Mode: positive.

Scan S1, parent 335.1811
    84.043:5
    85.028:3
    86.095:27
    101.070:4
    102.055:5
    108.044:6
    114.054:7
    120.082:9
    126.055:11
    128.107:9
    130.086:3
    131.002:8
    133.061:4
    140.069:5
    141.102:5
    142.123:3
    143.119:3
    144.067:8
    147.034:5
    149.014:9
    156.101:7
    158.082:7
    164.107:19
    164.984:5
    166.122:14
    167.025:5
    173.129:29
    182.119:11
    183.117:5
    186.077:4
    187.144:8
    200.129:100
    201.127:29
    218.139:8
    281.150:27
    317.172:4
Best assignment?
By mass alone: 158.082 C7H12NO3+, 120.082 C8H10N+, 114.054 C5H8NO2+. Tentative formulas, best first: C14H27N2O7+ (score 0.39, explains 67%). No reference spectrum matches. Retention time: 0.5 min.

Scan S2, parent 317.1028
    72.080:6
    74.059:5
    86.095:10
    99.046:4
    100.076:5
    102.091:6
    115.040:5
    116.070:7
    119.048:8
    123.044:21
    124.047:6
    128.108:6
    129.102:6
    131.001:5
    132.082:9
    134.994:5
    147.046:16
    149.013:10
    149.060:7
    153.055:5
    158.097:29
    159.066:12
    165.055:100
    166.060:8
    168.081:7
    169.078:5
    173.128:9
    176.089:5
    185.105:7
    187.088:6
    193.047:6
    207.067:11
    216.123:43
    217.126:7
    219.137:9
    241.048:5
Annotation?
Ion C17H17O6+, likely [M+H]+ of C17H16O6; structure open. A better scan would help confirm this. Retention time: 1.4 min.
Peaks: 165.055 C9H9O3+; 159.066 C7H11O4+; 153.055 C8H9O3+; 149.060 C9H9O2+; 123.044 C7H7O2+

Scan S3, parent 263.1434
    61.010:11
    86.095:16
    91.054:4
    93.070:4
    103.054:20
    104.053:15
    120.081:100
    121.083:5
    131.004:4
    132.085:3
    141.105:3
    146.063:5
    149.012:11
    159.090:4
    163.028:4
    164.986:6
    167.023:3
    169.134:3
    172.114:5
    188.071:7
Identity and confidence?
Tentative composition C11H23N2O3S+. The call may need more than this one scan. Retention time: 1.5 min.
Ranked candidates for C11H22N2O3S [M+H]+: Leu-met, CSCCC(NC(=O)C(N)CC(C)C)C(=O)O, p=0.11; H-Ile-Met-OH, CCC(C)C(N)C(=O)NC(CCSC)C(=O)O, p=0.04; not listed, p=0.85
Peaks: 146.063 C6H12NOS+; 120.081 C8H10N+; 104.053 C4H10NS+; 103.054 C8H7+; 61.010 C2H5S+

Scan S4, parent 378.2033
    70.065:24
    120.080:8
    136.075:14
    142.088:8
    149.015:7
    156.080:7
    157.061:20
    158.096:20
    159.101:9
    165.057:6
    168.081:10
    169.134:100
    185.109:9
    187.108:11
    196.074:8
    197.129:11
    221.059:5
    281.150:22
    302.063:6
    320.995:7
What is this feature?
[M+H]+ of C19H27N3O5; a weak lead is Pro-Val-Tyr, CC(C)C(NC(=O)C1CCCN1)C(=O)NC(Cc1ccc(O)cc1)C(=O)O or something close to it. Retention time: 1.5 min.
Ranked candidates for C19H27N3O5 [M+H]+: Pro-Val-Tyr, CC(C)C(NC(=O)C1CCCN1)C(=O)NC(Cc1ccc(O)cc1)C(=O)O, p=0.61; not listed, p=0.39
Peaks: 281.150 C14H21N2O4+ loss of C5H7NO; 197.129 C10H17N2O2+; 187.108 C8H15N2O3+; 169.134 C9H17N2O+; 168.081 C12H10N+; 158.096 C11H12N+; 157.061 C6H9N2O3+; 120.080 C8H10N+; 70.065 C4H8N+

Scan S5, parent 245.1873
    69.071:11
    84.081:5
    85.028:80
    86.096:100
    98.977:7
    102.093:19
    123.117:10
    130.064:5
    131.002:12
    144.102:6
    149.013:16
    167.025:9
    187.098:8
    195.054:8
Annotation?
Ion C12H25N2O3+, likely [M+H]+ of C12H24N2O3; structure open. Class: Carboxylic acids and derivatives. A better scan would help confirm this. Retention time: 1.7 min.
Ranked candidates for C12H24N2O3 [M+H]+: Leucylleucine, CC(C)CC(N)C(=O)NC(CC(C)C)C(=O)O, p=0.08; H-Leu-Ile-OH, CCC(C)C(NC(=O)C(N)CC(C)C)C(=O)O, p=0.06; not listed, p=0.86
Peaks: 144.102 C7H14NO2+; 130.064 C9H8N+; 123.117 C9H15+; 86.096 C5H12N+; 85.028 C4H5O2+; 84.081 C5H10N+

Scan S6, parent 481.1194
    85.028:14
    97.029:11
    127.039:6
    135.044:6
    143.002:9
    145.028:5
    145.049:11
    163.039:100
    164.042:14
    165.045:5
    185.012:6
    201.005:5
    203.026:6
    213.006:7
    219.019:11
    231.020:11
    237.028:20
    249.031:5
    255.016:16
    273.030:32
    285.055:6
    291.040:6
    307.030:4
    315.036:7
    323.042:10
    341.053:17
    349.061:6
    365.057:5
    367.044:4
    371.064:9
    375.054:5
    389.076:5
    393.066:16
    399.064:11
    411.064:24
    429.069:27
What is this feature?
By mass alone: 97.029 C5H5O2+, 85.028 C4H5O2+. No confident formula. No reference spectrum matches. Retention time: 2.1 min.

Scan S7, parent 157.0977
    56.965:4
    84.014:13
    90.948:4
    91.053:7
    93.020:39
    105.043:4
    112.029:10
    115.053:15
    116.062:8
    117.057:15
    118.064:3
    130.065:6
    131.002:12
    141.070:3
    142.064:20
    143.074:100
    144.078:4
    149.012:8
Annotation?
No confident formula. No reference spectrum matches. Retention time: 2.4 min.

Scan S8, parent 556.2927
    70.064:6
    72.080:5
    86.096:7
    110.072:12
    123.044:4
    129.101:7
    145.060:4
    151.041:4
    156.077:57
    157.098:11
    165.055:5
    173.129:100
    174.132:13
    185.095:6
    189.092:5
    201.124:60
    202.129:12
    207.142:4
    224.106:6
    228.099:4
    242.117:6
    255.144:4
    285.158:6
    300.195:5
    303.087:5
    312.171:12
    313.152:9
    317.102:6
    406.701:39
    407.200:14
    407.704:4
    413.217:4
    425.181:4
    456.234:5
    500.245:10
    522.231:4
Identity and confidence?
By mass alone: 86.096 C5H12N+, 70.064 C4H8N+. No confident formula. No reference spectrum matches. Retention time: 2.8 min.

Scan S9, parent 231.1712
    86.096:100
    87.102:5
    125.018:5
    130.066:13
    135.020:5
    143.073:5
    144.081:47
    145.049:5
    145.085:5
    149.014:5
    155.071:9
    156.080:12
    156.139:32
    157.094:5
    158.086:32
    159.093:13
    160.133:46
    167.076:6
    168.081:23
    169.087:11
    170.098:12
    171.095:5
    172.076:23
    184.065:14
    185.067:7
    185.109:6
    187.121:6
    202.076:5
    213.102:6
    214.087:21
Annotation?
Ion C11H23N2O3+, likely [M+H]+ of C11H22N2O3; structure open. Some main peaks are unassigned, so the spectrum may be mixed. Retention time: 3.0 min.

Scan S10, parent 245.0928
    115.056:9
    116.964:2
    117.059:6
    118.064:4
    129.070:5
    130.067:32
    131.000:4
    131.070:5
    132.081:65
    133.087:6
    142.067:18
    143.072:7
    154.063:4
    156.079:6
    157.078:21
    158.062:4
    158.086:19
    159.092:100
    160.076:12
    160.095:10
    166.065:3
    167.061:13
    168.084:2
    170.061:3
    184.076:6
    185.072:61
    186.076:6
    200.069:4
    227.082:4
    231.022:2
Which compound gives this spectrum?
The ion is C13H13N2O3+. A better scan would help confirm this. Retention time: 3.1 min.
Ranked candidates for C13H12N2O3 [M+H]+: O=C(O)CC(=O)NC=Cc1c[nH]c2ccccc12 (in silico), p=0.09; 4-(1H-indol-3-yl)-2-oxopyrrolidine-3-carboxylic acid, O=C(O)C1C(=O)NCC1c1c[nH]c2ccccc12, p=0.07; not listed, p=0.84
Peaks: 227.082 C13H11N2O2+ loss of H2O; 184.076 C12H10NO+ loss of CH3NO2; 167.061 C11H7N2+ loss of C2H6O3; 160.076 C10H10NO+ loss of C3H3NO2; 159.092 C10H11N2+ loss of C3H2O3; 132.081 C9H10N+; 129.070 C10H9+

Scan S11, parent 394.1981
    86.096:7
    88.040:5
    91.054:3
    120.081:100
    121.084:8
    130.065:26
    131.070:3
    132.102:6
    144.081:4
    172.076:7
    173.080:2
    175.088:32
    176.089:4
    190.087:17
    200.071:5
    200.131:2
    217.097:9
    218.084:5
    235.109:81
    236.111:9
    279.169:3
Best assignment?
Ion C19H28N3O6+, likely [M+H]+ of C19H27N3O6; structure open. Retention time: 3.3 min.
Ranked candidates for C19H27N3O6 [M+H]+: Asp-Phe-Leu, CC(C)CC(NC(=O)C(Cc1ccccc1)NC(=O)C(N)CC(=O)O)C(=O)O, p=0.30; Asp-Phe-Ile, CCC(C)C(NC(=O)C(Cc1ccccc1)NC(=O)C(N)CC(=O)O)C(=O)O, p=0.18; not listed, p=0.52
Peaks: 235.109 C12H15N2O3+; 217.097 C12H13N2O2+; 200.071 C12H10NO2+; 190.087 C11H12NO2+; 172.076 C11H10NO+; 132.102 C6H14NO2+; 130.065 C9H8N+; 120.081 C8H10N+; 88.040 C3H6NO2+; 86.096 C5H12N+

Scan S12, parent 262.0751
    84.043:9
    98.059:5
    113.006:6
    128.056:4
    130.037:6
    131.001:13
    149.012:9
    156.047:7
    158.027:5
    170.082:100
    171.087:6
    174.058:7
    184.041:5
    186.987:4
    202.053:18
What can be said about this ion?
Losses from the precursor: C2H4O2 to 202.053. By mass alone: 170.082 C8H12NO3+. Tentative formulas, best first: C10H16NO5S+ (score 0.32, explains 57%). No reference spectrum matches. Retention time: 3.4 min.

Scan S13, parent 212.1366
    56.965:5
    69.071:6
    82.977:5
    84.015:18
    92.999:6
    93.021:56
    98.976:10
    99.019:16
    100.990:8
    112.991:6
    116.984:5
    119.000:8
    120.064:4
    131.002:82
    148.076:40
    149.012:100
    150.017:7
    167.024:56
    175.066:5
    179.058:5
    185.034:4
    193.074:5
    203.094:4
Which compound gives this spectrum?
By mass alone: 69.071 C5H9+. No confident formula. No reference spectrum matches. Retention time: 3.7 min.

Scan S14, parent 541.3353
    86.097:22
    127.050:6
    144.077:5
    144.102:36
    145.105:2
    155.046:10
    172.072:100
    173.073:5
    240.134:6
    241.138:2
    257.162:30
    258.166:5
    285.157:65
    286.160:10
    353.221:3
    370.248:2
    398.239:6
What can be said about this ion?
Tentative composition C25H45N6O7+. Retention time: 3.8 min.
Peaks: 398.239 C18H32N5O5+; 285.157 C12H21N4O4+; 240.134 C11H18N3O3+; 172.072 C6H10N3O3+; 144.102 C7H14NO2+; 144.077 C5H10N3O2+; 127.050 C5H7N2O2+; 86.097 C5H12N+

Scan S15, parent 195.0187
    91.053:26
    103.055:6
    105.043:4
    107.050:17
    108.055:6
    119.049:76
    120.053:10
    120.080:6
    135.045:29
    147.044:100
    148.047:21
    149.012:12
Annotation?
Losses from the precursor: CH2O2 to 149.012. No confident formula. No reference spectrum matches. Retention time: 4.6 min.

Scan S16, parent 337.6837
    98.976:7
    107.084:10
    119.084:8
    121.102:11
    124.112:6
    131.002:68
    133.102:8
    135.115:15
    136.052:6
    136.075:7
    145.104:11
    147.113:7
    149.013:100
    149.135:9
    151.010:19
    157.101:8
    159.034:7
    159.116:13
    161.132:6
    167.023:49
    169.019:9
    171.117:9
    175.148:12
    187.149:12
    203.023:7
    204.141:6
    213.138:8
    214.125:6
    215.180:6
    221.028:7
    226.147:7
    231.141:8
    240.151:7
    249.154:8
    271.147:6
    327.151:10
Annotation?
By mass alone: 133.102 C10H13+, 124.112 C8H14N+, 121.102 C9H13+. No confident formula. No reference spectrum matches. Retention time: 5.6 min.

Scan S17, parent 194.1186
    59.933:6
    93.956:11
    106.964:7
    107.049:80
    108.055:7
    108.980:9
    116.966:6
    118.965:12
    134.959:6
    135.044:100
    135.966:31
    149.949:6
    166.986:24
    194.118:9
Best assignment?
Tentative composition C11H16NO2+. A better scan would help confirm this. Retention time: 12.2 min.
Peaks: 194.118 C11H16NO2+ precursor; 135.044 C8H7O2+ loss of C3H9N; 107.049 C7H7O+ loss of C4H9NO

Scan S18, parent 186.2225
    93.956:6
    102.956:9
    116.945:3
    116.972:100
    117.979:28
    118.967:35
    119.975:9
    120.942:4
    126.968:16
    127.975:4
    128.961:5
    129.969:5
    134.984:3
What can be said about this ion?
Tentative composition C12H28N+. The call may need more than this one scan. Some main peaks are unassigned, so the spectrum may be mixed. Retention time: 12.2 min.

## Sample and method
Source given for the study: food metagenome
Mass spectrometer: maXis
Run details: strain: apple variety Granny; material: particulate matter from fermenting juice; extract: methanol; method: C18 reverse phase, positive ESI, maXis Impact HD; time: day 21 of fermentation; latitude and longitude as deposited: 33.09 N, 116.64 W
Data set: GFOP - Food - Plate1-26;28
Tags: Food, Global FoodOmics, GFOP, Beverage
